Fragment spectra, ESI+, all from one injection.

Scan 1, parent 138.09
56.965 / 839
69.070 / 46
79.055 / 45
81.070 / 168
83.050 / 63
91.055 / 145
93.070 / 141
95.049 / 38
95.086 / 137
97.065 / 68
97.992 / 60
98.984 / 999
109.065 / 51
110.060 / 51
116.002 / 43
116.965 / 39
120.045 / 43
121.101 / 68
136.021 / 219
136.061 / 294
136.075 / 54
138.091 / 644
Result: Fragments with one fitting formula: 110.060 C6H8NO+, 109.065 C7H9O+, 97.065 C6H9O+, 95.086 C7H11+, 93.070 C7H9+, 91.055 C7H7+, 83.050 C5H7O+, 81.070 C6H9+. Observed at 12.0 min.

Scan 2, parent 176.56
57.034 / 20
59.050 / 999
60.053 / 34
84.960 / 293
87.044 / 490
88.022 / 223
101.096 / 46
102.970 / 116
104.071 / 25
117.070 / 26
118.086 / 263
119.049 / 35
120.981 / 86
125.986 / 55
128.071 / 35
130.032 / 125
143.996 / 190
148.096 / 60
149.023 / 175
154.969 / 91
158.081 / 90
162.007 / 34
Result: Not annotated. Observed at 12.2 min.

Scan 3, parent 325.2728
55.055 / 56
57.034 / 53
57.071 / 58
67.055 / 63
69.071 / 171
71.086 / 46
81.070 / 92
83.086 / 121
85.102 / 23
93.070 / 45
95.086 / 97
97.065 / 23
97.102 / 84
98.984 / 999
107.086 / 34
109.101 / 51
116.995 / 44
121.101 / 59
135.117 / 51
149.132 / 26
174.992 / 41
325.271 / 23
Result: Fragments with one fitting formula: 121.101 C9H13+, 109.101 C8H13+, 97.102 C7H13+, 95.086 C7H11+, 83.086 C6H11+, 81.070 C6H9+, 69.071 C5H9+, 67.055 C5H7+, 57.034 C3H5O+. Observed at 12.2 min.

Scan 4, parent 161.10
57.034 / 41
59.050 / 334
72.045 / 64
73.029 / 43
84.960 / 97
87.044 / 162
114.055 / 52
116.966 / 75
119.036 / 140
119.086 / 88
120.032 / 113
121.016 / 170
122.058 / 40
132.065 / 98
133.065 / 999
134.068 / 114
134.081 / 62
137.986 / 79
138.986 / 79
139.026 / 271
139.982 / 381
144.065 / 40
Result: Fragments with one fitting formula: 59.050 C3H7O+. Observed at 12.0 min.

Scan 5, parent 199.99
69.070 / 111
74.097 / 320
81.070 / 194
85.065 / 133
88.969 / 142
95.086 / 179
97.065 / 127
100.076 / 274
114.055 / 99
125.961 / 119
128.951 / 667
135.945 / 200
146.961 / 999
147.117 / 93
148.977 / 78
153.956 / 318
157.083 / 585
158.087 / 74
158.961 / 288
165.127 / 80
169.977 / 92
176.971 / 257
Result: Reads as inorganic or metal-containing ion. Observed at 12.2 min.

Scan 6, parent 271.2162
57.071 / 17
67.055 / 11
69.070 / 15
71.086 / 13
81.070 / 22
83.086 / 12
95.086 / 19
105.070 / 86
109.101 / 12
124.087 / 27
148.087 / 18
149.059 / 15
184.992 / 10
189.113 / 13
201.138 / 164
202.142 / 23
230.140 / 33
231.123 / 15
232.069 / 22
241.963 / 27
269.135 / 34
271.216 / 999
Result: Fragments with one fitting formula: 109.101 C8H13+, 105.070 C8H9+, 95.086 C7H11+, 83.086 C6H11+, 81.070 C6H9+, 71.086 C5H11+, 69.070 C5H9+, 67.055 C5H7+. Observed at 12.0 min.

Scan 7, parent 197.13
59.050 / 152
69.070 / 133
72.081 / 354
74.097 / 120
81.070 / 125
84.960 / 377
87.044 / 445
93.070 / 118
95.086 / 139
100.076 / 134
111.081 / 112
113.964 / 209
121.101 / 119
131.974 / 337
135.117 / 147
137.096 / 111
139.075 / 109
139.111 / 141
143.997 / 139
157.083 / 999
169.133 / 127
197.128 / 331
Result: Fragments with one fitting formula: 137.096 C9H13O+, 121.101 C9H13+, 111.081 C7H11O+, 100.076 C5H10NO+, 95.086 C7H11+, 93.070 C7H9+, 87.044 C4H7O2+, 81.070 C6H9+, 74.097 C4H12N+, 72.081 C4H10N+, 69.070 C5H9+, 59.050 C3H7O+. Observed at 11.8 min.

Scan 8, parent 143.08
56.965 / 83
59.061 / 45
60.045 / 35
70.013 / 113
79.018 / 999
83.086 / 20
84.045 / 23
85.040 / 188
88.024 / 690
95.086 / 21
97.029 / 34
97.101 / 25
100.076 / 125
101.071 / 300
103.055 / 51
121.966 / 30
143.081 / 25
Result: Fragments with one fitting formula: 101.071 C4H9N2O+, 100.076 C5H10NO+, 85.040 C3H5N2O+. Observed at 12.0 min.

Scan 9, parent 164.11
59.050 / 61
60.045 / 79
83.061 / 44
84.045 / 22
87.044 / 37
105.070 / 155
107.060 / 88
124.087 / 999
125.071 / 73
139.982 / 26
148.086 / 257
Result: Fragments with one fitting formula: 60.045 C2H6NO+, 59.050 C3H7O+. Observed at 12.1 min.

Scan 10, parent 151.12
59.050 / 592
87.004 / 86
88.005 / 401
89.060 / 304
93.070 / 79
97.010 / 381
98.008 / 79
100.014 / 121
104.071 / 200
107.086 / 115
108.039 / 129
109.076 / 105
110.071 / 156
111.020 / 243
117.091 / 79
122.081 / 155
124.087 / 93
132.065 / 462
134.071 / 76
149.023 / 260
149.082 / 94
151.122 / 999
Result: Fragments with one fitting formula: 122.081 C4H12NO3+, 104.071 C4H10NO2+. Observed at 12.2 min.

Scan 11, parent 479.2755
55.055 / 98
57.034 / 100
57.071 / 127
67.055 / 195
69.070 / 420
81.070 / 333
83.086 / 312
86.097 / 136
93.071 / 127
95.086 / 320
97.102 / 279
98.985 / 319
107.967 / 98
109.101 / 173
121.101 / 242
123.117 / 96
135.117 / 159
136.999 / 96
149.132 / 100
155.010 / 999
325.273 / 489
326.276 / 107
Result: Fragments with one fitting formula: 123.117 C9H15+, 121.101 C9H13+, 109.101 C8H13+, 97.102 C7H13+, 95.086 C7H11+, 93.071 C7H9+, 86.097 C5H12N+, 83.086 C6H11+, 81.070 C6H9+, 69.070 C5H9+, 67.055 C5H7+. Observed at 12.1 min.

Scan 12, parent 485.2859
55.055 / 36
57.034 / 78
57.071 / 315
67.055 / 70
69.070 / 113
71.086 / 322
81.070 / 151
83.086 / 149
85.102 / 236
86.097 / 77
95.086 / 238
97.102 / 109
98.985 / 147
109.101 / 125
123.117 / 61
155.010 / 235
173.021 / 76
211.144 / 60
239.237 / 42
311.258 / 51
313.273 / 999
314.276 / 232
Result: Fragments with one fitting formula: 123.117 C9H15+, 109.101 C8H13+, 97.102 C7H13+, 95.086 C7H11+, 86.097 C5H12N+, 85.102 C6H13+, 83.086 C6H11+, 81.070 C6H9+, 71.086 C5H11+, 69.070 C5H9+, 67.055 C5H7+. Observed at 12.2 min.

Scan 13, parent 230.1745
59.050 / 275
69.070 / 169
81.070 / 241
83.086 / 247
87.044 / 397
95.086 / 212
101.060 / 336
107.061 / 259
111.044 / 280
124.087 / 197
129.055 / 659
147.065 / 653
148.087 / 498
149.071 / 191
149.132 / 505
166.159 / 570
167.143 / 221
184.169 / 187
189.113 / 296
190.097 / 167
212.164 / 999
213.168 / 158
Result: Fragments with one fitting formula: 129.055 C6H9O3+, 101.060 C5H9O2+, 95.086 C7H11+, 87.044 C4H7O2+, 83.086 C6H11+, 81.070 C6H9+, 69.070 C5H9+, 59.050 C3H7O+. Observed at 12.1 min.

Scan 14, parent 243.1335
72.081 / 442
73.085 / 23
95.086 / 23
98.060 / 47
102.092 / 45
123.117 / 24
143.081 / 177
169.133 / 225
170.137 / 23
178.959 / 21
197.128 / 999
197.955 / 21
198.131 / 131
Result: Fragments with one fitting formula: 72.081 C4H10N+. Observed at 11.8 min.

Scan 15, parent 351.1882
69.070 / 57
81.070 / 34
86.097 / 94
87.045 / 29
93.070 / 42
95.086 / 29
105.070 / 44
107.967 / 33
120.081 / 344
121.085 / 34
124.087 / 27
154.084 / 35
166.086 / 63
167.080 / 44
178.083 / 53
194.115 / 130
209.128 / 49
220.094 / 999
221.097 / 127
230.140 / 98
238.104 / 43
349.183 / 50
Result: Fragments with one fitting formula: 120.081 C8H10N+, 86.097 C5H12N+, 69.070 C5H9+. Possible markers: 120.081 (phenylalanine immonium). Observed at 11.9 min.

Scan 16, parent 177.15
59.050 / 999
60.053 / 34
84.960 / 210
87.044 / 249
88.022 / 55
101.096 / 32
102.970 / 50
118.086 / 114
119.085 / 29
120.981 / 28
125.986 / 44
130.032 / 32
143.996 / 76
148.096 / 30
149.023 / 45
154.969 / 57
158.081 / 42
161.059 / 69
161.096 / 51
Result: Fragments with one fitting formula: 59.050 C3H7O+. Observed at 12.0 min.

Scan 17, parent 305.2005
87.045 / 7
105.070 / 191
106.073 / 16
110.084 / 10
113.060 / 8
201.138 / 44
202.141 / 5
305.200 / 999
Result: Fragments with one fitting formula: 105.070 C8H9+. Observed at 12.2 min.

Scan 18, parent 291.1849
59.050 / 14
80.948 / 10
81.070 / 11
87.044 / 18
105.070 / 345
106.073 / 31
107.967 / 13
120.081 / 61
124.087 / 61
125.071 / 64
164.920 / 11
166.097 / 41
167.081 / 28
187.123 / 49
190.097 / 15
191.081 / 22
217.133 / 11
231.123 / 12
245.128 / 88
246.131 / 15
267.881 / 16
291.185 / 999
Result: Fragments with one fitting formula: 120.081 C8H10N+, 105.070 C8H9+, 87.044 C4H7O2+. Possible markers: 120.081 (phenylalanine immonium). Observed at 11.9 min.

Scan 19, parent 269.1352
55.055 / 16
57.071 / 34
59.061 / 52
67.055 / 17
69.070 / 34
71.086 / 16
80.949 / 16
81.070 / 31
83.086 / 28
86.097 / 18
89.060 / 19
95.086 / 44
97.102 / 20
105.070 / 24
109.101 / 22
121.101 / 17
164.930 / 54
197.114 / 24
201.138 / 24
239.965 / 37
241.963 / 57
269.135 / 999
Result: Fragments with one fitting formula: 109.101 C8H13+, 105.070 C8H9+, 97.102 C7H13+, 95.086 C7H11+, 89.060 C4H9O2+, 83.086 C6H11+, 81.070 C6H9+, 71.086 C5H11+, 69.070 C5H9+, 67.055 C5H7+, 59.061 C2H7N2+. Possible markers: 89.060 (polyethylene glycol unit). Observed at 12.1 min.

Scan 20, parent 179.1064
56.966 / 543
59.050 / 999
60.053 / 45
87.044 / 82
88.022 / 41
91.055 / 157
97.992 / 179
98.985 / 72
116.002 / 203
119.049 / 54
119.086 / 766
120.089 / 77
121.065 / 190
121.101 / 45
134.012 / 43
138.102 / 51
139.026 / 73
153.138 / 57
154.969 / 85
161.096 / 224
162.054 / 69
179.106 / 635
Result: Fragments with one fitting formula: 121.065 C8H9O+, 119.086 C9H11+, 91.055 C7H7+, 87.044 C4H7O2+, 59.050 C3H7O+. Possible markers: 91.055 (benzyl or tropylium). Observed at 11.8 min.

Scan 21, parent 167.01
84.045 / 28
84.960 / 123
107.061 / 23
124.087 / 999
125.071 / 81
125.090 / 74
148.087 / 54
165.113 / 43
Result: Not annotated. Observed at 12.1 min.

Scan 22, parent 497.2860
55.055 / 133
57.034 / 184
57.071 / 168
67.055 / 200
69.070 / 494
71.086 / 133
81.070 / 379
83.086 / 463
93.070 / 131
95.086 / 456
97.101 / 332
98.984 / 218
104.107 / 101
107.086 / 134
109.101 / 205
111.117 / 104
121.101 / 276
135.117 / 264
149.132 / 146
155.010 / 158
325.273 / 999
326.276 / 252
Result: Fragments with one fitting formula: 121.101 C9H13+, 111.117 C8H15+, 109.101 C8H13+, 107.086 C8H11+, 104.107 C5H14NO+, 97.101 C7H13+, 95.086 C7H11+, 93.070 C7H9+, 83.086 C6H11+, 81.070 C6H9+, 71.086 C5H11+, 69.070 C5H9+, 67.055 C5H7+, 57.071 C4H9+. Observed at 12.0 min.

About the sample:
Sample origin: Nostoc punctiforme
Acquired on: Q Exactive
Preparation in this study: Colonies and surrounding agar extracted; analysed by UPLC-MS on a Q Exactive.
Genotype: pks2 knockout
Strain: ATCC 29133 (PCC 73102)
Medium: BG11 agar (with nitrogen)
Extract: colony and surrounding agar
Data set: Nostoc punctiforme ATCC 29133
